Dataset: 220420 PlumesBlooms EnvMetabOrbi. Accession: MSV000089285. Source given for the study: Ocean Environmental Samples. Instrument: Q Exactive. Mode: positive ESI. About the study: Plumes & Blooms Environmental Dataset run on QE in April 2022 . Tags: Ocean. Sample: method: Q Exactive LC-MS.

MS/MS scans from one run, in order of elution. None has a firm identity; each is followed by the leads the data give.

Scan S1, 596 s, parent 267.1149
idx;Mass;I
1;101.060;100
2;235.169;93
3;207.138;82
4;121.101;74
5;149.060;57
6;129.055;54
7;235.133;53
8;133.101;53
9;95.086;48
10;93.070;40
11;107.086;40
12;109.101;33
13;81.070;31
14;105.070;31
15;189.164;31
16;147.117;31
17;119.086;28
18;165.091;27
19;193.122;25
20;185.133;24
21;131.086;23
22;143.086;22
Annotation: Low-mass fragments fit 147.117 C11H15+, 143.086 C11H11+, 133.101 C10H13+, 131.086 C10H11+, 121.101 C9H13+, 119.086 C9H11+, 109.101 C8H13+, 107.086 C8H11+, 105.070 C8H9+, 101.060 C5H9O2+, 95.086 C7H11+, 93.070 C7H9+, 81.070 C6H9+.

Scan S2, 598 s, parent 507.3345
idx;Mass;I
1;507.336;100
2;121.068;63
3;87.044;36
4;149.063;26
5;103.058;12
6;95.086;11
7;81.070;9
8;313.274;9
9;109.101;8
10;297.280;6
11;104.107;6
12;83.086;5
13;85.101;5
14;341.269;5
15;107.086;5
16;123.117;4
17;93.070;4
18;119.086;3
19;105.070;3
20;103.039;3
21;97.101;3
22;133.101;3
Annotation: Low-mass fragments fit 123.117 C9H15+, 119.086 C9H11+, 109.101 C8H13+, 107.086 C8H11+, 104.107 C5H14NO+, 95.086 C7H11+, 93.070 C7H9+, 87.044 C4H7O2+, 85.101 C6H13+, 83.086 C6H11+, 81.070 C6H9+. Candidate ion formulas, none certain: C26H51O7S+ 0.17.

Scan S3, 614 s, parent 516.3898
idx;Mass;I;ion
1;104.107;100;C5H14NO+
2;516.390;89;C28H54NO7+ (precursor)
3;132.102;20;C6H14NO2+
4;86.097;4;
Annotation: Tentatively LDGCC 18:1, CCCCCCCCC=CCCCCCCCC(=O)OCC(O)COC(OCC[N+](C)(C)C)C(=O)[O-] or a related isomer (C28H53NO7, [M+H]+). Estimated probability 0.63.
Ranked candidates for C28H53NO7 [M+H]+: LDGCC 18:1, CCCCCCCCC=CCCCCCCCC(=O)OCC(O)COC(OCC[N+](C)(C)C)C(=O)[O-], p=0.63 | something else, p=0.37

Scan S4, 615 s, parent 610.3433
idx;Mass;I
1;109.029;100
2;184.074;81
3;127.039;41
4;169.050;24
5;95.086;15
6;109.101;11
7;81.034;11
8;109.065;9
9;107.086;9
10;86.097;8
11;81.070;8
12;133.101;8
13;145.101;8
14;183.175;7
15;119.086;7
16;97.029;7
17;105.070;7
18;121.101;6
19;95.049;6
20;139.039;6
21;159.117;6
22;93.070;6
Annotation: Low-mass fragments fit 169.050 C8H9O4+, 159.117 C12H15+, 145.101 C11H13+, 139.039 C7H7O3+, 133.101 C10H13+, 127.039 C6H7O3+, 121.101 C9H13+, 119.086 C9H11+, 109.101 C8H13+, 109.065 C7H9O+, 109.029 C6H5O2+, 107.086 C8H11+, 105.070 C8H9+, 97.029 C5H5O2+, 95.086 C7H11+, 95.049 C6H7O+, 93.070 C7H9+, 86.097 C5H12N+, 81.070 C6H9+, 81.034 C5H5O+.

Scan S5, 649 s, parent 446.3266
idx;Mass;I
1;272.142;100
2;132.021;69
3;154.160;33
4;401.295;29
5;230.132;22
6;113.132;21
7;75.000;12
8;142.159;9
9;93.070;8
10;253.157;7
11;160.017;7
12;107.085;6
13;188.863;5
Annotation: Low-mass fragments fit 154.160 C10H20N+, 142.159 C9H20N+, 113.132 C8H17+, 107.085 C8H11+, 93.070 C7H9+.
